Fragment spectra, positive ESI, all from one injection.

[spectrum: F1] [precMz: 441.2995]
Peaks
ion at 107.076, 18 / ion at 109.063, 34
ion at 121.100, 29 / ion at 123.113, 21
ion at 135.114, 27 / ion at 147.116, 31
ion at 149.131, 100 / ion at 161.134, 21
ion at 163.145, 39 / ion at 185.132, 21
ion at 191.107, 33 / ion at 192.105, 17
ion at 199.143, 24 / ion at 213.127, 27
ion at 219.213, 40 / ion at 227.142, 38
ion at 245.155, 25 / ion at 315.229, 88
Ion C28H41O4+, likely [M+H]+ of C28H40O4; structure open. Elutes at 7.8 min.
Possible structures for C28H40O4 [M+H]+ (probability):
Jiangxienone, CC(C)C(C)C=CC(C)C1CCC2C(=CC(=O)OC3(C)CCC=CC3=O)C(=O)CCC21C 0.33
something else 0.67

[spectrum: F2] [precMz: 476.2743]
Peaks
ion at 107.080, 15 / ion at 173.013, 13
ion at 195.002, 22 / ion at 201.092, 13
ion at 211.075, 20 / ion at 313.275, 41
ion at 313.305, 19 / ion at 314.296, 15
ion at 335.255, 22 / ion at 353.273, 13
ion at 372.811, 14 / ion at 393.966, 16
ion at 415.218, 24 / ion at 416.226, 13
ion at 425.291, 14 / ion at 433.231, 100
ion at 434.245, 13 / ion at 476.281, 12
Mass differences fit C2H8NO4P to 335.255. Likely the lipid LPE 16:0 (C21H44NO7P, [M+Na]+). Elutes at 6.0 min.

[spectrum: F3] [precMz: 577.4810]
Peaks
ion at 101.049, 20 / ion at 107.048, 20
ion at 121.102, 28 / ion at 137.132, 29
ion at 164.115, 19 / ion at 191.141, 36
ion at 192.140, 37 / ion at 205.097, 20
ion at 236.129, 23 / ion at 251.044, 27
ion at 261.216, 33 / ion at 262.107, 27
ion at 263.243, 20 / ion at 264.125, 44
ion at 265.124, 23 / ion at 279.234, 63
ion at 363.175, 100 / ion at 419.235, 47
Fragments with one fitting formula: 121.102 C9H13+. No confident formula. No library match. Elutes at 8.9 min.

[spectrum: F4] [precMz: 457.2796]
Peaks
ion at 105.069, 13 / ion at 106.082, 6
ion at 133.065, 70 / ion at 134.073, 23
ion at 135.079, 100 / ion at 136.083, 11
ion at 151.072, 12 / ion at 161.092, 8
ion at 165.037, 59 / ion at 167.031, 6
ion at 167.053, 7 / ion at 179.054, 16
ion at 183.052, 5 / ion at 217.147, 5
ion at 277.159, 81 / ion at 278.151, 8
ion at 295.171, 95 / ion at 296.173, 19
Ion C25H45O3S2+, likely [M+H]+ of C25H44O3S2; structure open. Elutes at 6.8 min.

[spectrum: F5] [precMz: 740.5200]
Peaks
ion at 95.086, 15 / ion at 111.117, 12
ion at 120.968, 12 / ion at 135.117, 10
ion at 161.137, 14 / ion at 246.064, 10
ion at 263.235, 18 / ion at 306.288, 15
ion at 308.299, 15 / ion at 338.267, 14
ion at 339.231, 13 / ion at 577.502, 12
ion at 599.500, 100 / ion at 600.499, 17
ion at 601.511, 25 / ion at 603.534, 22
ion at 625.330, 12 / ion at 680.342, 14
Mass differences fit C2H8NO4P to 599.500. Best ion formula, uncertain: C41H75NO8P+. Class: Glycerophospholipids. Elutes at 7.5 min.

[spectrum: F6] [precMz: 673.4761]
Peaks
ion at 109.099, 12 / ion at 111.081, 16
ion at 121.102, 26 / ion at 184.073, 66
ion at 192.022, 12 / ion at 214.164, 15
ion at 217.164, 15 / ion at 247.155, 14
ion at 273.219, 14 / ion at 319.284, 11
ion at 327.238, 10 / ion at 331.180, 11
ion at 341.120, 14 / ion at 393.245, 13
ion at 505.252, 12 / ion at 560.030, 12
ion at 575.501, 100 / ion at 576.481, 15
Mass differences fit H3PO4 to 575.501. Fragments with one fitting formula: 121.102 C9H13+. No confident formula. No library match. Elutes at 9.0 min.

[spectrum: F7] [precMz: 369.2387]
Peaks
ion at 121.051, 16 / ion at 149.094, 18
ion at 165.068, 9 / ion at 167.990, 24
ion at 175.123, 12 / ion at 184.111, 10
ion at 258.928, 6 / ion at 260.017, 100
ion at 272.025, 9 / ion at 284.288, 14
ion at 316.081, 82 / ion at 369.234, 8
Composition C22H34NaO3+; not identified further. This ion alone may not settle the call. Some main peaks are unassigned, so the spectrum may be mixed. Elutes at 7.8 min.

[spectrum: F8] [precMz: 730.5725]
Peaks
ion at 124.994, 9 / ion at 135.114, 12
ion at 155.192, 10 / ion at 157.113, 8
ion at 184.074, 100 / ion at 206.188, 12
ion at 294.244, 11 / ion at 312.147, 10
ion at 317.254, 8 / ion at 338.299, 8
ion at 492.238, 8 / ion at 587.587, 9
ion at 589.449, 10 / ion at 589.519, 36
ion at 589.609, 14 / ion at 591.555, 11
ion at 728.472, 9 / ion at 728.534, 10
Best ion formula, uncertain: C41H81NO7P+. Elutes at 8.2 min.

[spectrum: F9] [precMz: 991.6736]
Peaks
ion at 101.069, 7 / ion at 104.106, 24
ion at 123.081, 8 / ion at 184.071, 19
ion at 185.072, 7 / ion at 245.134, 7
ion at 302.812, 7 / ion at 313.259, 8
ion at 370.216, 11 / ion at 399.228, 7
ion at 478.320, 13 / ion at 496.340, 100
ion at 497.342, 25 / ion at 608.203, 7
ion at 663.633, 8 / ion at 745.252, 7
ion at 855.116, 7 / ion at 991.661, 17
Tentatively the lipid LPC 16:0 (C24H50NO7P, [2M+H]+). This ion alone may not settle the call. Elutes at 6.0 min.

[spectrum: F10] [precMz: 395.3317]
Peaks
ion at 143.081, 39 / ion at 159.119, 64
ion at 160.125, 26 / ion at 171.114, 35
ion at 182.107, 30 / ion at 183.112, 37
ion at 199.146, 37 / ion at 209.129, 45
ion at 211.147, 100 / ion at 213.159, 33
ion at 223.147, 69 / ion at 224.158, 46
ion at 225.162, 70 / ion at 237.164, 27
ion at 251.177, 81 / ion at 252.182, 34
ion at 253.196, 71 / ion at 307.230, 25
Best ion formula, uncertain: C28H43O+. Some main peaks are unassigned, so the spectrum may be mixed. Elutes at 8.2 min.

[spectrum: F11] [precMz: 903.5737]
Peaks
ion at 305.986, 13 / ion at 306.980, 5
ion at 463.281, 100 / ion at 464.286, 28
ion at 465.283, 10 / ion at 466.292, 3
Tentatively Jiangxienone, CC(C)C(C)C=CC(C)C1CCC2C(=CC(=O)OC3(C)CCC=CC3=O)C(=O)CCC21C (C28H40O4, [2M+Na]+). This ion alone may not settle the call. Elutes at 7.8 min.

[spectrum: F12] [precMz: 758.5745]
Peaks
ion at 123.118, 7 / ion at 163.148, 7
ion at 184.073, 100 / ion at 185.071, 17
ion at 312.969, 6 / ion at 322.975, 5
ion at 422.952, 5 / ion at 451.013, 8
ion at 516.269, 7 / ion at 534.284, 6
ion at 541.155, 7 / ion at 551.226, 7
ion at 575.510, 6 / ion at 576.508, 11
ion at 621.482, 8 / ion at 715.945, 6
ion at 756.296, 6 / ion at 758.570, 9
Ion C42H81NO8P+, likely [M+H]+ of C42H80NO8P; structure open. Class: Glycerophospholipids. A better scan would help confirm this. Elutes at 6.4 min.

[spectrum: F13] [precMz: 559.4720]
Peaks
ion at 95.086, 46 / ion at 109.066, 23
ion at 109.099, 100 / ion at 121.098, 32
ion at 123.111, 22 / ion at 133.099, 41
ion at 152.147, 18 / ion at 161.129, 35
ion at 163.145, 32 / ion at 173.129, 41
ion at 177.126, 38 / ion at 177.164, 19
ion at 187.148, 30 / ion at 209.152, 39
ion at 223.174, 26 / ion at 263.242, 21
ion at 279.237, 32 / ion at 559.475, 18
Best ion formula, uncertain: C36H63O4+. Some main peaks are unassigned, so the spectrum may be mixed. Elutes at 8.9 min.

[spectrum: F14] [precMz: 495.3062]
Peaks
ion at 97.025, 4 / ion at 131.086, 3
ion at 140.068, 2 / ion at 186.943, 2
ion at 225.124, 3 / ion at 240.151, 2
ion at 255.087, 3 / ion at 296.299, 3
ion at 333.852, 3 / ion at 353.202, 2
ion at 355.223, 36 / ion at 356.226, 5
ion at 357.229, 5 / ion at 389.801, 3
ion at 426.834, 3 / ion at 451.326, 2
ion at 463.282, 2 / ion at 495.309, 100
Ion C29H44NaO5+, likely [M+Na]+ of C29H44O5; structure open. A better scan would help confirm this. Elutes at 8.0 min.

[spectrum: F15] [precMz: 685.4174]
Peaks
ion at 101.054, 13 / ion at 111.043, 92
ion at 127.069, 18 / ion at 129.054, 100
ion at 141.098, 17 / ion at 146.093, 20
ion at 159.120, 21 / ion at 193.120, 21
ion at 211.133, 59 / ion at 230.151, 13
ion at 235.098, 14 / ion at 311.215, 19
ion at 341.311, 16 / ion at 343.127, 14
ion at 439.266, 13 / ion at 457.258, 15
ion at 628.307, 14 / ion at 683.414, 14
Best ion formula, uncertain: C36H61O12+. A better scan would help confirm this. Elutes at 7.3 min.

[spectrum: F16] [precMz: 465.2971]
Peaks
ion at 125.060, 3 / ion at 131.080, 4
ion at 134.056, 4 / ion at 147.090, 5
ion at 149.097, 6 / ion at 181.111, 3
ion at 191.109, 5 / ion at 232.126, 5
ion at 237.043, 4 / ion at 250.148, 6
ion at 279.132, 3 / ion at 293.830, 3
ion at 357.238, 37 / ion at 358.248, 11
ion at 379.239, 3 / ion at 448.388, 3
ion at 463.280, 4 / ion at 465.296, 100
Fragments with one fitting formula: 149.097 C10H13O+, 131.080 C5H11N2O2+. No confident formula. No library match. Elutes at 7.9 min.

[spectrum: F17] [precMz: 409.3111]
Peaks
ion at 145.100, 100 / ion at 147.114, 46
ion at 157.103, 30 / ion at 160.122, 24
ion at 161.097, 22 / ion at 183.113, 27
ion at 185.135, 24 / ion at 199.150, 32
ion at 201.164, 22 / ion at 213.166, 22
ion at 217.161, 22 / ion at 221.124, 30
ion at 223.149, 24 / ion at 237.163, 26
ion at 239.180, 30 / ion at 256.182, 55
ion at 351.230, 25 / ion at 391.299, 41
Mass differences fit H2O to 391.299. No confident formula. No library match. Elutes at 6.7 min.

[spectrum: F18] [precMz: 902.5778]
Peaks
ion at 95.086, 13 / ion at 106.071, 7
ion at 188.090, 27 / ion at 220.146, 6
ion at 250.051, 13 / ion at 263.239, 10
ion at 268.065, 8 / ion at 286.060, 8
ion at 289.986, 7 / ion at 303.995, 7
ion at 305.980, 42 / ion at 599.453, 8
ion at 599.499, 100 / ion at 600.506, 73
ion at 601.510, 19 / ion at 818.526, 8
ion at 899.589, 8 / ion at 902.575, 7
Ion C47H85NO13P+, likely [M+H]+ of C47H84NO13P; structure open. Class: Glycerophospholipids. A better scan would help confirm this. Elutes at 8.9 min.
Possible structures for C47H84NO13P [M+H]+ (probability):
CCCCCC=CCC=CCCCCCCCC(=O)OCC(COP(=O)(O)OCCNCC1(O)OCC(O)C(O)C1O)OC(=O)CCCCCCCC=CCC=CCCCCC (in silico) 0.20
something else 0.80

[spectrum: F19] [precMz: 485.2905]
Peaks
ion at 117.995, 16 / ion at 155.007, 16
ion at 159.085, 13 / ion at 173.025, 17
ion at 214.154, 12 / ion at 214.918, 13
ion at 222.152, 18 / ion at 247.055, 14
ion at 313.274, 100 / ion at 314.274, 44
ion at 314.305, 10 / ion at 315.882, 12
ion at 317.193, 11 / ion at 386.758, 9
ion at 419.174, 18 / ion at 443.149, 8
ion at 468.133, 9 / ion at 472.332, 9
Tentatively the lipid LPG 16:0 (C22H45O9P, [M+H]+). Elutes at 6.1 min.

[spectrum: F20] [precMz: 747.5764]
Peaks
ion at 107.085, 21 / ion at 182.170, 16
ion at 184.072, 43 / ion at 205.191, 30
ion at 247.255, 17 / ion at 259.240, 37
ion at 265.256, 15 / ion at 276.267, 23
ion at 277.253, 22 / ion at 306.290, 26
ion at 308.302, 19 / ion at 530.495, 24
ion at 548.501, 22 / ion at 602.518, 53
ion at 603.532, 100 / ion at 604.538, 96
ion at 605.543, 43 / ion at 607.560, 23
Fragments with one fitting formula: 107.085 C8H11+. No confident formula. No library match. Elutes at 8.1 min.

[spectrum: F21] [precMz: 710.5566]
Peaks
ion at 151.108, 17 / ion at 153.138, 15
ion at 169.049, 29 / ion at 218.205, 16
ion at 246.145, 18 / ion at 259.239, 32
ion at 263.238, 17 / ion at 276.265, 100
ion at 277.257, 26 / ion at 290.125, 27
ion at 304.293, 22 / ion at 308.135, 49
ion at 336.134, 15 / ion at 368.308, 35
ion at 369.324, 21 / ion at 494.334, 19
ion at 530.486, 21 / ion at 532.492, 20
Best ion formula, uncertain: C41H76NO8+. A better scan would help confirm this. Elutes at 8.9 min.

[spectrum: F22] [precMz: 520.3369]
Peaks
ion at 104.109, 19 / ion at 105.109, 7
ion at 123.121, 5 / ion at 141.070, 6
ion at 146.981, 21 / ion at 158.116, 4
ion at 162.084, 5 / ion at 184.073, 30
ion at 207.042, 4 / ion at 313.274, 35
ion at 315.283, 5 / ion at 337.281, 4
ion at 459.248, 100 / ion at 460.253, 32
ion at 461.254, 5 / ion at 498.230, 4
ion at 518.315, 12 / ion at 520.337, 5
Composition C26H51NO7P+; not identified further. Some main peaks are unassigned, so the spectrum may be mixed. Elutes at 6.0 min.

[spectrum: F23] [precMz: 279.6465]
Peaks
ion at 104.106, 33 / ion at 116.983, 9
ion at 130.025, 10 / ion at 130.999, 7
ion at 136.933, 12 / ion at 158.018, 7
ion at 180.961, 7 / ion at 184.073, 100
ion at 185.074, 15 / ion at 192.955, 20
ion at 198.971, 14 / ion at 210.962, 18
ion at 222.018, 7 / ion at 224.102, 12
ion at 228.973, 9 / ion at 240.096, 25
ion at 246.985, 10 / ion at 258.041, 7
No confident formula. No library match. Elutes at 5.8 min.

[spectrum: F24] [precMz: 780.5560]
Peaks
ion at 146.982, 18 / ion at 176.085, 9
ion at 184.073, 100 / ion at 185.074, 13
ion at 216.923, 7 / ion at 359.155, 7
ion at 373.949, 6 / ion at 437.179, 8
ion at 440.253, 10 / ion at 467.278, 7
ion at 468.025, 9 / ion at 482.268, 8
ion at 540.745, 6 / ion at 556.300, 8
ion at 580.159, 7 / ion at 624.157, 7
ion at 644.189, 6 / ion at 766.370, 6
Likely the lipid PC 36:5 (C44H78NO8P, [M+H]+). Elutes at 6.1 min.

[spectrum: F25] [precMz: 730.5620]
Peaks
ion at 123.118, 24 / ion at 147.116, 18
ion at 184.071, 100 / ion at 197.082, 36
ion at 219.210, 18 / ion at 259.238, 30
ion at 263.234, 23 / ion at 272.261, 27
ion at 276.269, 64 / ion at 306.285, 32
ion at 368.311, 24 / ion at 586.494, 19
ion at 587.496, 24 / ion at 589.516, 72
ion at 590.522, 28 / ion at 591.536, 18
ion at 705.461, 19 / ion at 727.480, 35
Fragments with one fitting formula: 123.118 C9H15+. No confident formula. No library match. Elutes at 9.0 min.

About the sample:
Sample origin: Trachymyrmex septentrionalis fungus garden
Instrument: maXis
Study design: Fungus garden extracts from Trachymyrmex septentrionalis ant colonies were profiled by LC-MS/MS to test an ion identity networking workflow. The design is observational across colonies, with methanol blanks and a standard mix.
Run details: method: reverse phase C18, ESI positive, maXis Q-TOF; extract: dichloromethane-methanol 2:1; latitude and longitude as deposited: 33.08 N, 81.77 W; material: fungus garden
Data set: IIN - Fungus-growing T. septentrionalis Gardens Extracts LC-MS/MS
